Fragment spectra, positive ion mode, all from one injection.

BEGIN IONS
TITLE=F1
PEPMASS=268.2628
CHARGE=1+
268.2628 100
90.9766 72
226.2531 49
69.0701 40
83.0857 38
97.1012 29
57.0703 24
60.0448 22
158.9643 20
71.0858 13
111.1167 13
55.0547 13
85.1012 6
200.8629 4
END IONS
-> Tentative composition C17H34NO+. Elutes at 706 s.
Possible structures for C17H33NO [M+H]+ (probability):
- N-[(E)-pentadec-2-enyl]acetamide, CCCCCCCCCCCCC=CCNC(C)=O 0.37
- none of these 0.63
Peak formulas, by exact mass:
- 55.0547: C4H7+
- 57.0703: C4H9+
- 60.0448: C2H6NO+
- 69.0701: C5H9+
- 71.0858: C5H11+
- 83.0857: C6H11+
- 85.1012: C6H13+
- 97.1012: C7H13+
- 111.1167: C8H15+
- 226.2531: C15H32N+ loss of C2H2O
- 268.2628: C17H34NO+ (precursor)

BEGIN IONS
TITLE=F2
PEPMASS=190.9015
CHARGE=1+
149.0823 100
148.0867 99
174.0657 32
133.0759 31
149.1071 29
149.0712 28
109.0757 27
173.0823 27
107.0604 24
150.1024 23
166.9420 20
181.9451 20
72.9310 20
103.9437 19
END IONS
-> Unknown. Elutes at 703 s.

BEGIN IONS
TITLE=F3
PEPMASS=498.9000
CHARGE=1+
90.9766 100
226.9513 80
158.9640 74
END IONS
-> Likely salt cluster ion: C7H3O10F6Na6+. Elutes at 707 s.

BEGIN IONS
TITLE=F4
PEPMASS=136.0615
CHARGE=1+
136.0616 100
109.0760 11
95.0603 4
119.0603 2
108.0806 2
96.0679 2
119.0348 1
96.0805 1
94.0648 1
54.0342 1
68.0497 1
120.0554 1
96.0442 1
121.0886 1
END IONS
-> Composition C5H6N5+; not identified further. Elutes at 704 s.

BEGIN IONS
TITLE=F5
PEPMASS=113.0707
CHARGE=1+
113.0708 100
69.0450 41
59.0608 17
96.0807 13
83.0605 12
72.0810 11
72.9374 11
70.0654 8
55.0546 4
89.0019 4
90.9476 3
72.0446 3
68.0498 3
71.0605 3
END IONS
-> Likely formula C5H8N2O ([M+H]+, ion C5H9N2O+). Elutes at 705 s.
Possible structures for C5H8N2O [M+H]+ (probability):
- OCCn1ccnc1 0.18
- none of these 0.82
Peak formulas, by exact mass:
- 55.0546: C4H7+ loss of CH2N2O
- 59.0608: C2H7N2+ loss of C3H2O
- 68.0498: C4H6N+ loss of CH3NO
- 69.0450: C3H5N2+ loss of C2H4O
- 70.0654: C4H8N+ loss of HNCO
- 71.0605: C3H7N2+ loss of C2H2O
- 72.0446: C3H6NO+ loss of C2H3N
- 83.0605: C4H7N2+ loss of CH2O
- 113.0708: C5H9N2O+ (precursor)

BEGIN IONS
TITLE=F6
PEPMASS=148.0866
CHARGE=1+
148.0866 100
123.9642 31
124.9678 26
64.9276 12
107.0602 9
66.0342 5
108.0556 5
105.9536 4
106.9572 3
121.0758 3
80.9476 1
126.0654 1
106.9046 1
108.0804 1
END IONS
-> Tentative composition C8H10N3+. Elutes at 704 s.

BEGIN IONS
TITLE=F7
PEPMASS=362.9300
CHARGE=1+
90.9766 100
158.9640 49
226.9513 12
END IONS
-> Likely salt cluster ion: C2H9O10SNa6+. Elutes at 706 s.

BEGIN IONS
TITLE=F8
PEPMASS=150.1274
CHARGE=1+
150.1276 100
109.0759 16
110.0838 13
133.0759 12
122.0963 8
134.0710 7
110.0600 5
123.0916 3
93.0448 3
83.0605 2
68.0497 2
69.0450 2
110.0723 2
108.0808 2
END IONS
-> Composition C10H16N+; not identified further. Elutes at 706 s.

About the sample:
Source: Mus musculus
Acquired on: Q Exactive
Preparation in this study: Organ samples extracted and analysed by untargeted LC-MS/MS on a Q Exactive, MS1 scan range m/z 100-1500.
Sex: female
Dataset: ABX 3D Mouse Plates 22-28
